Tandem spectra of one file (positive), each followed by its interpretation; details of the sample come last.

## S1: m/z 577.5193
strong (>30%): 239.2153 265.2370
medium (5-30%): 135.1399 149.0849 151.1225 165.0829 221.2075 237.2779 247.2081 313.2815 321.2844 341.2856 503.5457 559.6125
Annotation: Composition C37H69O4+; not identified further. This scan alone may not settle the call. Some main peaks are unassigned, so the spectrum may be mixed. Retention time: 55.6 min.

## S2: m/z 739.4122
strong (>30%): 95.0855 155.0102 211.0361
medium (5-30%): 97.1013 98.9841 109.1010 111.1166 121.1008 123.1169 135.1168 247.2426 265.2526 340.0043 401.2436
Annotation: Fragments with one fitting formula: 135.1168 C10H15+, 123.1169 C9H15+, 121.1008 C9H13+, 111.1166 C8H15+, 109.1010 C8H13+, 97.1013 C7H13+, 95.0855 C7H11+. Retention time: 56.0 min.

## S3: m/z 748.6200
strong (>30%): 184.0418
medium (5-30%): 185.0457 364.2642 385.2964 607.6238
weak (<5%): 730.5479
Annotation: Best ion formula, uncertain: C42H87NO7P+. This scan alone may not settle the call. Retention time: 56.7 min.

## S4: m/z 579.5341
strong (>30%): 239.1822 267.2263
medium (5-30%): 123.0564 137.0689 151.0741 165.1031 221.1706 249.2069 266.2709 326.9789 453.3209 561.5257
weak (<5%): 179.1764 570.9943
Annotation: Composition C37H71O4+; not identified further. This scan alone may not settle the call. Retention time: 57.1 min.

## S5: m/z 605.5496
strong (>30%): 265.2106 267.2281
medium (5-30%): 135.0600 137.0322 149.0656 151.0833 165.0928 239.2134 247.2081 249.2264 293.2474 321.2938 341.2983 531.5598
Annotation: Composition C39H73O4+; not identified further. This scan alone may not settle the call. Retention time: 56.9 min.

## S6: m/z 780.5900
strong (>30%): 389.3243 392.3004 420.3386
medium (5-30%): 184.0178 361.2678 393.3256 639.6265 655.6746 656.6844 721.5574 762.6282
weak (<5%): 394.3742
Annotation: Best ion formula, uncertain: C45H83NO7P+. Retention time: 55.5 min.

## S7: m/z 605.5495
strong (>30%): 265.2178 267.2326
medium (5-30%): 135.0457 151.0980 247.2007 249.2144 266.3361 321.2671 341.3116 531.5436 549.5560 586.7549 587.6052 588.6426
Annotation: Best ion formula, uncertain: C39H73O4+. Retention time: 55.9 min.

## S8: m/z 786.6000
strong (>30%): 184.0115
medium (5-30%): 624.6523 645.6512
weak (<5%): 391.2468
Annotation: Best ion formula, uncertain: C44H85NO8P+. This scan alone may not settle the call. Retention time: 56.7 min.

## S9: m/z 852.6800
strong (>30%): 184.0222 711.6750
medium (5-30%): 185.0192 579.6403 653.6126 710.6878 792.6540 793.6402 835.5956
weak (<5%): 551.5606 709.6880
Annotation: Best ion formula, uncertain: C50H95NO7P+. This scan alone may not settle the call. Retention time: 55.3 min.

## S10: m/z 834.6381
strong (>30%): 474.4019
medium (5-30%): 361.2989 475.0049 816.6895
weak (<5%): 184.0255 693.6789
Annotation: Composition C49H89NO7P+; not identified further. This scan alone may not settle the call. Retention time: 56.4 min.

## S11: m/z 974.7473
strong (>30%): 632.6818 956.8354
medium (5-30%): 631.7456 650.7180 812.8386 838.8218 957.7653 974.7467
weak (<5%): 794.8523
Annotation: Best ion formula, uncertain: C54H104NO13+. This scan alone may not settle the call. Some main peaks are unassigned, so the spectrum may be mixed. Retention time: 56.6 min.

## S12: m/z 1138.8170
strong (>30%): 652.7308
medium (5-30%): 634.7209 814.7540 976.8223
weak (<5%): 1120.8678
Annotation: Best ion formula, uncertain: C60H116NO18+. This scan alone may not settle the call. Retention time: 56.8 min.

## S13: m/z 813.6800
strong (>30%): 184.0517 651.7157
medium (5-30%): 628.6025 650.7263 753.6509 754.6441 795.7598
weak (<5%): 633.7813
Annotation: Best ion formula, uncertain: C47H94N2O6P+. This scan alone may not settle the call. Retention time: 55.7 min.
Assigned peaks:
  754.6441 C45H89NO5P+ (C2H5NO lost)
  753.6509 C46H90O5P+ (CH4N2O lost)
  651.7157 C43H91N2O+ (C4H3O5P lost)
  628.6025 C42H78NO2+ (C5H16NO4P lost)

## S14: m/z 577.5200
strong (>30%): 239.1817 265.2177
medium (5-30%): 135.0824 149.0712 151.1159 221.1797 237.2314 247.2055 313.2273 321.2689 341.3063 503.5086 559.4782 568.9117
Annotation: Composition C37H69O4+; not identified further. This scan alone may not settle the call. Retention time: 57.1 min.

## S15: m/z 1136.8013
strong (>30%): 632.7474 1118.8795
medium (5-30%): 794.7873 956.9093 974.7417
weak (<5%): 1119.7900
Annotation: Best ion formula, uncertain: C60H114NO18+. This scan alone may not settle the call. Some main peaks are unassigned, so the spectrum may be mixed. Retention time: 55.6 min.

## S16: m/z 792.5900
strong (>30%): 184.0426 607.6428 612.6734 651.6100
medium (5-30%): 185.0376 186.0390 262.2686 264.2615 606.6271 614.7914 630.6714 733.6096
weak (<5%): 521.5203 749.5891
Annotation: Tentatively the lipid PC 38:4 (C46H84NO8P, [M+H-H2O]+). Retention time: 55.5 min.
Assigned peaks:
  651.6100 C45H79O2+ (CH4NO5P lost)

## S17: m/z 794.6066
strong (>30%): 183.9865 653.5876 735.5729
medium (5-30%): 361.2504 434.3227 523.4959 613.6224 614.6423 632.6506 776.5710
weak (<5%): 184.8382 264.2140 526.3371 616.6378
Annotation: Best ion formula, uncertain: C46H85NO7P+. Retention time: 55.8 min.

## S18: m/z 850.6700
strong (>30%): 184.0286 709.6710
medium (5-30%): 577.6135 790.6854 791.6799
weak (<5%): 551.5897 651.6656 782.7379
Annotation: Best ion formula, uncertain: C50H93NO7P+. This scan alone may not settle the call. Retention time: 55.8 min.

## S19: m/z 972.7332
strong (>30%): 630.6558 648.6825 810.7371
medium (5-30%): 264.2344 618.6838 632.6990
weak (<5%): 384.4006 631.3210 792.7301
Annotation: C54H102NO13+; most likely C54H101NO13 as [M+H]+. No structure assigned. Class: Sphingolipids. This scan alone may not settle the call. Retention time: 55.5 min.
Assigned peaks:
  630.6558 C43H84NO+

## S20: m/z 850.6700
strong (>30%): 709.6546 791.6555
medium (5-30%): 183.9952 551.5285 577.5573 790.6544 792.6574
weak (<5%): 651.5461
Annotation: Best ion formula, uncertain: C50H93NO7P+. This scan alone may not settle the call. Retention time: 56.9 min.
Assigned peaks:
  791.6555 C48H90NO5P+•
  651.5461 C40H76O4P+ (C10H17NO3 lost)
  577.5573 C38H73O3+

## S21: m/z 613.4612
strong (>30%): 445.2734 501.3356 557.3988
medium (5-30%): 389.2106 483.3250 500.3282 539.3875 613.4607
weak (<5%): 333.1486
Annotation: Mass differences fit C4H8 to 557.3988. Formula candidates: C42H61O3+ (95% of fragment height). The first would be C42H60O3 as [M+H]+. If C42H61O3+: fragments: 557.3988 C38H53O3+, 539.3875 C38H51O2+, 501.3356 C34H45O3+, 483.3250 C34H43O2+, 445.2734 C30H37O3+, 389.2106 C26H29O3+, 333.1486 C22H21O3+. Retention time: 55.9 min.

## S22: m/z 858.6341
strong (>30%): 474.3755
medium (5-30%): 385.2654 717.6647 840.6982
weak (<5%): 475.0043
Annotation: Composition C51H89NO7P+; not identified further. This scan alone may not settle the call. Retention time: 55.7 min.

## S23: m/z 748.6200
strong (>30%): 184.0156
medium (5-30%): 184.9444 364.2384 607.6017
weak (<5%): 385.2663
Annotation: Tentatively the lipid PE O-37:0 (C42H86NO7P, [M+H]+). This scan alone may not settle the call. Retention time: 55.7 min.
Assigned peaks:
  607.6017 C40H79O3+ (C2H8NO4P lost)
  184.0156 C7H7NO3P+

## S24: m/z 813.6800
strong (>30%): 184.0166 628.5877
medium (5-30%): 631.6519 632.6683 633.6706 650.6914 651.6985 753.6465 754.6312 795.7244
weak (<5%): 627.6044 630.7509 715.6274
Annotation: Best ion formula, uncertain: C47H94N2O6P+. This scan alone may not settle the call. Retention time: 56.8 min.
Assigned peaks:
  651.6985 C44H91O2+ (C3H3N2O4P lost)
  632.6683 C43H86NO+ (C4H8NO5P lost)
  631.6519 C42H83N2O+ (C5H11O5P lost)
  184.0166 C7H7NO3P+

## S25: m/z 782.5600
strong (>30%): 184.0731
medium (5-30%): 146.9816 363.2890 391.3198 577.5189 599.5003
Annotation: Best ion formula, uncertain: C42H82NNaO8P+. Retention time: 56.0 min.
Assigned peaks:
  363.2890 C23H39O3+
  146.9816 C2H5NaO4P+

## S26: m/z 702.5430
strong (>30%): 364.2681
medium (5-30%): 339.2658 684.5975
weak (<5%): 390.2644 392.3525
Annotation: Best ion formula, uncertain: C39H77NO7P+. Retention time: 56.0 min.

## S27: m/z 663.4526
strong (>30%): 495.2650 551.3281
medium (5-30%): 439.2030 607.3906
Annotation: [M+H]+ of C42H63O4P; probably Tris(2,4-di-tert-butylphenyl)phosphate, CC(C)(C)c1ccc(OP(=O)(Oc2ccc(C(C)(C)C)cc2C(C)(C)C)Oc2ccc(C(C)(C)C)cc2C(C)(C)C)c(C(C)(C)C)c1 or a near isomer. Class: Organic phosphoric acids and derivatives. Retention time: 56.1 min.
Chance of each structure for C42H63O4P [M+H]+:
  Tris(2,4-di-tert-butylphenyl)phosphate, CC(C)(C)c1ccc(OP(=O)(Oc2ccc(C(C)(C)C)cc2C(C)(C)C)Oc2ccc(C(C)(C)C)cc2C(C)(C)C)c(C(C)(C)C)c1 (0.40)
  tris(3,5-ditert-butylphenyl) phosphate, CC(C)(C)c1cc(OP(=O)(Oc2cc(C(C)(C)C)cc(C(C)(C)C)c2)Oc2cc(C(C)(C)C)cc(C(C)(C)C)c2)cc(C(C)(C)C)c1 (0.04)
  none of these (0.56)
Assigned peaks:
  607.3906 C38H56O4P+ (C4H8 lost)
  551.3281 C34H48O4P+ (C8H16 lost)
  495.2650 C30H40O4P+ (C12H24 lost)
  439.2030 C26H32O4P+

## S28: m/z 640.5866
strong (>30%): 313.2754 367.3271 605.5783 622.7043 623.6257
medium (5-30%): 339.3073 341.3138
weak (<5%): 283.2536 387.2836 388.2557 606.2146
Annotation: Best ion formula, uncertain: C39H78NO5+. Retention time: 56.7 min.

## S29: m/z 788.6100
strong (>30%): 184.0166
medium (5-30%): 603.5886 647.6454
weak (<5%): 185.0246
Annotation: Tentatively the lipid PC 36:1 (C44H86NO8P, [M+H]+). This scan alone may not settle the call. Retention time: 56.7 min.
Assigned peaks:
  184.0166 C7H7NO3P+

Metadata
Species: Homo sapiens
Mass spectrometer: LTQ Orbitrap Velos
Preparation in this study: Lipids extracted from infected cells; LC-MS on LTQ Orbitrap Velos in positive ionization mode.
Sample metadata: time: 48 h post-infection; treatment: icSARS-CoV infection; dose: MOI 5; strain: 2B4; method: lipidomics, positive ionization, LTQ Orbitrap Velos; material: cells
Dataset: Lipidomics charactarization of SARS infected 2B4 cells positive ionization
